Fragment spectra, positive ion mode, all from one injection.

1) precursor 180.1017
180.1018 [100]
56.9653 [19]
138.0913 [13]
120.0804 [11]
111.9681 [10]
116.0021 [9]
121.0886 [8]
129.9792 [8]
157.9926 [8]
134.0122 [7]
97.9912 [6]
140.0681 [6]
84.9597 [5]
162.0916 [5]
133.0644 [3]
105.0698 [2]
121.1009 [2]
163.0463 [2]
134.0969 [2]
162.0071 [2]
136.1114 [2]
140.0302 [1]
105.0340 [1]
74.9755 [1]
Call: Composition C10H14NO2+; not identified further. RT = 182 s

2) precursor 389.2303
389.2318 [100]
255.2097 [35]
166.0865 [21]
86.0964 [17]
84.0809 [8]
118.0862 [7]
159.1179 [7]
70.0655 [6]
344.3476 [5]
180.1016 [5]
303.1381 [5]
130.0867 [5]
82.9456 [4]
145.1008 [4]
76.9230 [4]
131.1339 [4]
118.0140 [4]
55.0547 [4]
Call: Small ions: 145.1008 C11H13+, 130.0867 C6H12NO2+, 118.0862 C5H12NO2+, 86.0964 C5H12N+, 84.0809 C5H10N+, 70.0655 C4H8N+, 55.0547 C4H7+. Commonly read as 86.0964 (leucine or isoleucine immonium), 84.0809 (lysine or pipecolate immonium), 70.0655 (proline immonium), though other structures fit. RT = 181 s

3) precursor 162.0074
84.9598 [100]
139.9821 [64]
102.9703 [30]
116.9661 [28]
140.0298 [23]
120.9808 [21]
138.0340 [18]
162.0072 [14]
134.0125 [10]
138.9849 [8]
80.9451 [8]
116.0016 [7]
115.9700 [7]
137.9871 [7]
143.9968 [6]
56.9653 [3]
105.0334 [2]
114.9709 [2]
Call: Reads as inorganic or metal-containing ion. RT = 173 s

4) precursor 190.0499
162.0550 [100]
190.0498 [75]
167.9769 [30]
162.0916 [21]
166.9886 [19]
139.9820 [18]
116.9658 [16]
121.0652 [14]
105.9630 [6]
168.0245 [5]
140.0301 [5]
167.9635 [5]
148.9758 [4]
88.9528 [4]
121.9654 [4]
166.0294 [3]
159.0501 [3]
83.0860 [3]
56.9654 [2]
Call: [M+H]+ of C10H7NO3; probably Kynurenic acid, O=C(O)c1cc(=O)c2ccccc2[nH]1 or a near isomer. RT = 182 s

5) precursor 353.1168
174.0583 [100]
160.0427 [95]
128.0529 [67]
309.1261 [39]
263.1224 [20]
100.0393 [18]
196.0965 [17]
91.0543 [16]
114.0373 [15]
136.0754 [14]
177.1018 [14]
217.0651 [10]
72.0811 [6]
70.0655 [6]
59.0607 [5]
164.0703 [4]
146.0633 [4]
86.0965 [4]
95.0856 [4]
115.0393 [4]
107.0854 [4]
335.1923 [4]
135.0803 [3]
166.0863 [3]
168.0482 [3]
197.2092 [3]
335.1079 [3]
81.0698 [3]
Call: Tentatively Benzylpenicilloic acid, CC1(C)SC(C(NC(=O)Cc2ccccc2)C(=O)O)NC1C(=O)O (C16H20N2O5S, [M+H]+). Class: Carboxylic acids and derivatives. RT = 180 s.
Peak assignments: 59.0607: C2H7N2+; 70.0655: C4H8N+; 72.0811: C4H10N+; 86.0965: C5H12N+; 91.0543: C7H7+; 95.0856: C7H11+; 100.0393: C4H6NO2+; 114.0373: C5H8NS+; 128.0529: C6H10NS+; 136.0754: C8H10NO+; 146.0633: C6H12NOS+; 160.0427: C6H10NO2S+; 164.0703: C9H10NO2+; 174.0583: C7H12NO2S+; 177.1018: C10H13N2O+; 196.0965: C10H14NO3+; 217.0651: C8H13N2O3S+; 263.1224: C14H19N2OS+ (loss of C2H2O4); 309.1261: C15H21N2O3S+ (loss of CO2)
Structure candidates for C16H20N2O5S [M+H]+, most likely first: Benzylpenicilloic acid, CC1(C)SC(C(NC(=O)Cc2ccccc2)C(=O)O)NC1C(=O)O (68%); CC1(C)C(C(=O)O)N2C(=O)C(NC(=O)Cc3ccccc3)C2[SH]1O (7%); something else (25%)

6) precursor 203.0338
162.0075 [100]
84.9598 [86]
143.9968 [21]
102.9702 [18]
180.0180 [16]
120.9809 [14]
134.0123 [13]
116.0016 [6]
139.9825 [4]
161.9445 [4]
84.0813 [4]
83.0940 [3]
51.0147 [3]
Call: Reads as calcium adduct ion (CaC5H11N2O4+). RT = 176 s

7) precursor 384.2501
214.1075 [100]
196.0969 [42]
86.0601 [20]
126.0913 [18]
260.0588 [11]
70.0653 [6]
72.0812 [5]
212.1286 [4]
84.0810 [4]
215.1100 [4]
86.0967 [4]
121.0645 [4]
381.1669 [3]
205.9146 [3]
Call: Candidate ion formulas, none certain: C19H34N3O5+ (score 0.14, explains 81%). Small ions: 86.0601 C4H8NO+, 70.0653 C4H8N+. RT = 176 s

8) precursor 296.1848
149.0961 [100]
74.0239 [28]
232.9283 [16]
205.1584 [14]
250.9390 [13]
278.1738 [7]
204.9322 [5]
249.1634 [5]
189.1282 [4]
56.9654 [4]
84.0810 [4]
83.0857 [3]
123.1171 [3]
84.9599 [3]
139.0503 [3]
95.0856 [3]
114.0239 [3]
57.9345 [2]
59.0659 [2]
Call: Ion C16H26NO4+, likely [M+H]+ of C16H25NO4; structure open. RT = 178 s.
Peak assignments: 74.0239: C2H4NO2+; 149.0961: C10H13O+; 189.1282: C13H17O+; 205.1584: C14H21O+ (loss of C2H5NO3); 278.1738: C16H24NO3+ (loss of H2O)

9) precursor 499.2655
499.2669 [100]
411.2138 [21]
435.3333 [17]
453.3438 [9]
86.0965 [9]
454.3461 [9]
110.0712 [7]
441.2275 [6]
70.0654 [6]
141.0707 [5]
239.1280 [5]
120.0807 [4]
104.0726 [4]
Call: Small ions: 141.0707 C11H9+, 120.0807 C8H10N+, 110.0712 C5H8N3+, 86.0965 C5H12N+, 70.0654 C4H8N+. Commonly read as 120.0807 (phenylalanine immonium), 110.0712 (histidine immonium), 86.0965 (leucine or isoleucine immonium), though other structures fit. RT = 177 s

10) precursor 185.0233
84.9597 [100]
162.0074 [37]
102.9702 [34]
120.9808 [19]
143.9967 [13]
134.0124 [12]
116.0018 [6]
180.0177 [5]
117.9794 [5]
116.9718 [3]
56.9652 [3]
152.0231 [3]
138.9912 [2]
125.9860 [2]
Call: Reads as calcium adduct ion (CaC5H9N2O3+). RT = 178 s

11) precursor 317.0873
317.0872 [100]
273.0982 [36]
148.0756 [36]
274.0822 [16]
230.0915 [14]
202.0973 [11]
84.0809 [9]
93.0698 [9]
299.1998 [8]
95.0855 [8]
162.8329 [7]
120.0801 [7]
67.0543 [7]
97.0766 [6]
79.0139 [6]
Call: Candidate ion formulas, none certain: C14H13N4O5+ (score 0.51, explains 88%); C10H19N2NaO6P+ (score 0.08, explains 88%). If right, neutral C14H12N4O5, [M+H]+. Under C14H13N4O5+: peaks explained: 274.0822 C13H12N3O4+, 273.0982 C13H13N4O3+, 230.0915 C12H12N3O2+, 202.0973 C11H12N3O+, 148.0756 C9H10NO+, 120.0801 C8H10N+, 93.0698 C7H9+, 67.0543 C5H7+. Neutral losses: HNCO to 274.0822, CO2 to 273.0982. RT = 175 s

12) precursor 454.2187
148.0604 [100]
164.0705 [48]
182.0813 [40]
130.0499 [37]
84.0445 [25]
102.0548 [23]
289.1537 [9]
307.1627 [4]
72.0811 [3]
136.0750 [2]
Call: Candidate ion formulas, none certain: C21H32N3O8+ (score 0.33, explains 100%). Small ions: 130.0499 C5H8NO3+, 102.0548 C4H8NO2+, 84.0445 C4H6NO+. Commonly read as 84.0445 (glutamate or glutamine fragment), though other structures fit. RT = 173 s

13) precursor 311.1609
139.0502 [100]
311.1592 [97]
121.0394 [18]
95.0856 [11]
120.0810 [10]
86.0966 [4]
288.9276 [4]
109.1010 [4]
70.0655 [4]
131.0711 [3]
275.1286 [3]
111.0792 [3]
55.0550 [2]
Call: Tentative composition C15H23N2O5+. Possibly formed in the source. RT = 173 s.
Peak assignments: 86.0966: C5H12N+; 95.0856: C7H11+; 120.0810: C8H10N+; 121.0394: C6H5N2O+; 139.0502: C6H7N2O2+; 311.1592: C15H23N2O5+ precursor

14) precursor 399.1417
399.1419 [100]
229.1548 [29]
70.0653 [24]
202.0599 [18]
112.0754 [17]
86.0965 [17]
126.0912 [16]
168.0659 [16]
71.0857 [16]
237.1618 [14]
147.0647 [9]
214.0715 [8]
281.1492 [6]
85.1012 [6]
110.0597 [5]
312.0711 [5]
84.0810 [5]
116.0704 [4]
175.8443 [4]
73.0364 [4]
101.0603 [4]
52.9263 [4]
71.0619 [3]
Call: Small ions: 168.0659 C8H10NO3+, 116.0704 C5H10NO2+, 101.0603 C5H9O2+, 86.0965 C5H12N+, 85.1012 C6H13+, 84.0810 C5H10N+, 71.0857 C5H11+, 70.0653 C4H8N+. Commonly read as 86.0965 (leucine or isoleucine immonium), 84.0810 (lysine or pipecolate immonium), 70.0653 (proline immonium), though other structures fit. RT = 180 s

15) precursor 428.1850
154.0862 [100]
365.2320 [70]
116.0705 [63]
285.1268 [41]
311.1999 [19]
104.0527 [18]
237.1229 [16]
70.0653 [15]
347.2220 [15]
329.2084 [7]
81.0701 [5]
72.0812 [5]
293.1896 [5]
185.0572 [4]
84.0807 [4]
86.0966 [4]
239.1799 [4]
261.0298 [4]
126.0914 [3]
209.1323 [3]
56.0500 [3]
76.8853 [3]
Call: Small ions: 154.0862 C8H12NO2+, 116.0705 C5H10NO2+, 81.0701 C6H9+, 70.0653 C4H8N+. Commonly read as 70.0653 (proline immonium), though other structures fit. RT = 180 s

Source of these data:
Species: Rattus norvegicus
MS platform: maXis
Method: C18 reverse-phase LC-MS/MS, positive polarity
Material: feces
Data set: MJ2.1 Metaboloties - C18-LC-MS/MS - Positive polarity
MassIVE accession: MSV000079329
